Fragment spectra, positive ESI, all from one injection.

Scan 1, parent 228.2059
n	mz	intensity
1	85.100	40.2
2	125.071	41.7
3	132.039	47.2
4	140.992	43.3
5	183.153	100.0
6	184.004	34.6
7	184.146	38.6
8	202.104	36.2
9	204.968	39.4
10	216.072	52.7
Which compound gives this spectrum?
Small ions: 85.100 C6H13+. No formula scored well. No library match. Retention 204 s.

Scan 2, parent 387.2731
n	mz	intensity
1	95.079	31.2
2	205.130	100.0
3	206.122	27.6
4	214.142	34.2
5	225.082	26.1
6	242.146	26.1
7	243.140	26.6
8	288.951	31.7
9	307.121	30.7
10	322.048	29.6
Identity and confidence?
Composition C20H36N4NaO2+; not identified further. A better scan would help confirm this. Some main peaks are unassigned, so the spectrum may be mixed. Retention 204 s.

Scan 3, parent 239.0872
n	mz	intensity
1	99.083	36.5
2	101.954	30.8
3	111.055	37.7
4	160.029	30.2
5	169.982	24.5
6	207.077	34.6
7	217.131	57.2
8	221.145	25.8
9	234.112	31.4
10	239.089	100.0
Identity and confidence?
Best ion formula, uncertain: C10H16NaO5+. This ion alone may not settle the call. Some main peaks are unassigned, so the spectrum may be mixed. Retention 213 s.

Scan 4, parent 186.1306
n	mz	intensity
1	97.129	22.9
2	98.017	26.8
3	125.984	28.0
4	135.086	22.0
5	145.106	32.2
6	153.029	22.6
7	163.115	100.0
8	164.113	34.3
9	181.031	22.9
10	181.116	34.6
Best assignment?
No formula scored well. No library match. Retention 218 s.

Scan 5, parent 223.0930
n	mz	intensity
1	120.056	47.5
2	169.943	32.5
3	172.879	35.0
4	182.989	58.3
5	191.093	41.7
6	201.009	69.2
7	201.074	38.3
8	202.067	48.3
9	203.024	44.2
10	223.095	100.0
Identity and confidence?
Best ion formula, uncertain: C10H16NaO4+. This ion alone may not settle the call. Some main peaks are unassigned, so the spectrum may be mixed. Retention 218 s.

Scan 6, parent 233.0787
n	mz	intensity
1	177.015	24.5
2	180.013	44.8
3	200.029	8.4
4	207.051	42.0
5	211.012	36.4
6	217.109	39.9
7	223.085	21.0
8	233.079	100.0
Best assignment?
Best ion formula, uncertain: C11H14NaO4+. This ion alone may not settle the call. Some main peaks are unassigned, so the spectrum may be mixed. Retention 221 s.

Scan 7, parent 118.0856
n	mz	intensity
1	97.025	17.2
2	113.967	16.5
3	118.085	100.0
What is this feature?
Best ion formula, uncertain: C5H12NO2+. A better scan would help confirm this. Retention 223 s.

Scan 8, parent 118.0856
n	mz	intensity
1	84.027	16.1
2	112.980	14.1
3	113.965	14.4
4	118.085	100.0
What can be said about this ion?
Best ion formula, uncertain: C5H12NO2+. Retention 230 s.

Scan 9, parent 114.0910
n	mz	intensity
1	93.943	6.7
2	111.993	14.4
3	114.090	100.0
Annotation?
Composition C6H12NO+; not identified further. A better scan would help confirm this. Retention 232 s.

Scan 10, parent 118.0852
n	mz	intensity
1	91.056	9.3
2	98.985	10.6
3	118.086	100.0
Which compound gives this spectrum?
Best ion formula, uncertain: C5H12NO2+. A better scan would help confirm this. Retention 241 s.

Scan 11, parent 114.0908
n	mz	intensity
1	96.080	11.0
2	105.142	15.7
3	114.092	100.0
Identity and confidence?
Composition C6H12NO+; not identified further. A better scan would help confirm this. Retention 243 s.

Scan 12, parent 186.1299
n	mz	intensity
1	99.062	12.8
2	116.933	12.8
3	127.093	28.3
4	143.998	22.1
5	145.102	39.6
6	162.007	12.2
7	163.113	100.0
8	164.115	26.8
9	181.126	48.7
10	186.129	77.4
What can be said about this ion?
Small ions: 145.102 C11H13+. No formula scored well. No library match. Retention 247 s.

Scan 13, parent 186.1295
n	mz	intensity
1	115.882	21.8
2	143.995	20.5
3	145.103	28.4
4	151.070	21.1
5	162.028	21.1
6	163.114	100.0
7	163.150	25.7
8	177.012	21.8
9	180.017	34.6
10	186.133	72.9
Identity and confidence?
No formula scored well. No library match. Retention 250 s.

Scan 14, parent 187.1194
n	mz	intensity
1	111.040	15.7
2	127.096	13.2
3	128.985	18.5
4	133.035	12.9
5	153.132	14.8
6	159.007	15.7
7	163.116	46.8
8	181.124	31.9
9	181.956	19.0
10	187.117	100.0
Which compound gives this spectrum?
Mass differences fit H2S to 153.132. No formula scored well. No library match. Retention 262 s.

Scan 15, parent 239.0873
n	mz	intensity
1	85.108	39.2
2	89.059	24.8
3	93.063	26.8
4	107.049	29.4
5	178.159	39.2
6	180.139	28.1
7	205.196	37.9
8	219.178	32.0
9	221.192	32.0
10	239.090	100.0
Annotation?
Best ion formula, uncertain: C10H16NaO5+. This ion alone may not settle the call. Some main peaks are unassigned, so the spectrum may be mixed. Retention 269 s.

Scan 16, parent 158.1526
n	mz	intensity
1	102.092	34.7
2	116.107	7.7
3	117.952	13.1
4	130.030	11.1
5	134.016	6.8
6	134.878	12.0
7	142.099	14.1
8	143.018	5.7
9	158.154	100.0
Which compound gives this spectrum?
Best ion formula, uncertain: C9H20NO+. A better scan would help confirm this. Retention 269 s.

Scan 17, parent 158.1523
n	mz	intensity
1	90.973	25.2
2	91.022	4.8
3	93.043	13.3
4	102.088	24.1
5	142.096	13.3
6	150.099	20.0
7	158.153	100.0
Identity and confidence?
Best ion formula, uncertain: C9H20NO+. A better scan would help confirm this. Retention 273 s.

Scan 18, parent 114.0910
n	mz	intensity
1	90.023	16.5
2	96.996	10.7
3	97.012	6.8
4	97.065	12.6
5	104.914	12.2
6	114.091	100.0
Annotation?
Composition C6H12NO+; not identified further. Retention 278 s.

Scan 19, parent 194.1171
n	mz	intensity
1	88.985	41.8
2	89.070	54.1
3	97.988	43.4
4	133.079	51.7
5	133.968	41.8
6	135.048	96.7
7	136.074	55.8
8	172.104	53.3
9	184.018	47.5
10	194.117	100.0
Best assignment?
Best ion formula, uncertain: C11H16NO2+. A better scan would help confirm this. Some main peaks are unassigned, so the spectrum may be mixed. Retention 284 s.

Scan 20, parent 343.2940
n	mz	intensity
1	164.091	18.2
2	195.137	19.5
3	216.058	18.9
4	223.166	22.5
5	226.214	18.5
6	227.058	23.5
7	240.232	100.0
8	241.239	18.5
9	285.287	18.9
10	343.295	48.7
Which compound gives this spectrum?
Composition C19H39N2O3+; not identified further. Retention 288 s.

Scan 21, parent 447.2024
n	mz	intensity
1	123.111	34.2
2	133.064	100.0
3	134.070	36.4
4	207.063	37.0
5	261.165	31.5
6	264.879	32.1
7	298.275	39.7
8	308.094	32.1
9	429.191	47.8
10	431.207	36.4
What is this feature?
Mass differences fit H2O to 429.191. No formula scored well. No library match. Retention 293 s.

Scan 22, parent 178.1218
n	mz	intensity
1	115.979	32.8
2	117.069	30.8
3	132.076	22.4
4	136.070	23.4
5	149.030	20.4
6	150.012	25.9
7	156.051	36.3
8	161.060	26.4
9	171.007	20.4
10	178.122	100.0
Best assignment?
Best ion formula, uncertain: C11H16NO+. Some main peaks are unassigned, so the spectrum may be mixed. Retention 300 s.

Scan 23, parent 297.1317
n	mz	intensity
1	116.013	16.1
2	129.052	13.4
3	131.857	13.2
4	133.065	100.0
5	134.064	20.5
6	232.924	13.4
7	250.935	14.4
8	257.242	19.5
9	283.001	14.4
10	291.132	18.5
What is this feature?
Best ion formula, uncertain: C15H21O6+. A better scan would help confirm this. Some main peaks are unassigned, so the spectrum may be mixed. Retention 306 s.

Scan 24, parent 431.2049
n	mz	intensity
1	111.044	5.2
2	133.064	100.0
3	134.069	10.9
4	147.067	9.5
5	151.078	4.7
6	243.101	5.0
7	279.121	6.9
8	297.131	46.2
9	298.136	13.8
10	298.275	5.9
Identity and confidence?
Best ion formula, uncertain: C24H31O7+. Retention 307 s.
Peak formulas, by exact mass: 111.044 = C6H7O2+; 133.064 = C9H9O+; 243.101 = C15H15O3+ (loss of C9H16O4); 279.121 = C15H19O5+ (loss of C9H12O2); 297.131 = C15H21O6+ (loss of C9H10O)

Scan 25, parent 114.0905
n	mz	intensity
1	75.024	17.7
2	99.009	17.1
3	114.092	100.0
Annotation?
Composition C6H12NO+; not identified further. A better scan would help confirm this. Retention 313 s.

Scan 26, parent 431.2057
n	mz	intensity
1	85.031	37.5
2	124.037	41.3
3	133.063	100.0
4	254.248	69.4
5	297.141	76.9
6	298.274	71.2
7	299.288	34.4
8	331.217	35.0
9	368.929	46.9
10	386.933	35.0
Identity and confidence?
Best ion formula, uncertain: C24H31O7+. A better scan would help confirm this. Some main peaks are unassigned, so the spectrum may be mixed. Retention 314 s.

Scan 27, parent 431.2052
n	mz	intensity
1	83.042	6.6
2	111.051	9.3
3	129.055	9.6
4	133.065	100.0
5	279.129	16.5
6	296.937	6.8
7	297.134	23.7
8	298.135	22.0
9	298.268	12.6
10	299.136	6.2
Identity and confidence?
Best ion formula, uncertain: C24H31O7+. Retention 316 s.
Peak formulas, by exact mass: 129.055 = C6H9O3+; 133.065 = C9H9O+; 297.134 = C15H21O6+ (loss of C9H10O); 298.135 = C22H18O+•

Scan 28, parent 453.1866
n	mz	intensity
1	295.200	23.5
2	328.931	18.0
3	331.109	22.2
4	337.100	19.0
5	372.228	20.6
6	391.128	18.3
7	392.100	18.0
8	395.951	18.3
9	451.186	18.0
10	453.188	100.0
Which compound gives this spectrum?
Best ion formula, uncertain: C24H30NaO7+. This ion alone may not settle the call. Some main peaks are unassigned, so the spectrum may be mixed. Retention 316 s.

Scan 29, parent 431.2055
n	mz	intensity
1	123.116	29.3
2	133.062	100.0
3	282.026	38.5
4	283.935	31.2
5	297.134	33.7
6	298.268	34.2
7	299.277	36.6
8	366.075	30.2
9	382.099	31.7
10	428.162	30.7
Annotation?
Best ion formula, uncertain: C24H31O7+. Some main peaks are unassigned, so the spectrum may be mixed. Retention 317 s.

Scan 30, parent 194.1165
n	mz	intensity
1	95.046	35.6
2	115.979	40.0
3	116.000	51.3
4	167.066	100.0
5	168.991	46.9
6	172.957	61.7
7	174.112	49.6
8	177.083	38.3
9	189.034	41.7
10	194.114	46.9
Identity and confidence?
Best ion formula, uncertain: C11H16NO2+. Some main peaks are unassigned, so the spectrum may be mixed. Retention 319 s.

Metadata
Sample origin: Homo sapiens
MS platform: maXis
Sample metadata: material: skin swab, pinky finger; method: C18 reverse phase, ESI positive, maXis Impact HD; extract: ethanol-water (1:1)
Study: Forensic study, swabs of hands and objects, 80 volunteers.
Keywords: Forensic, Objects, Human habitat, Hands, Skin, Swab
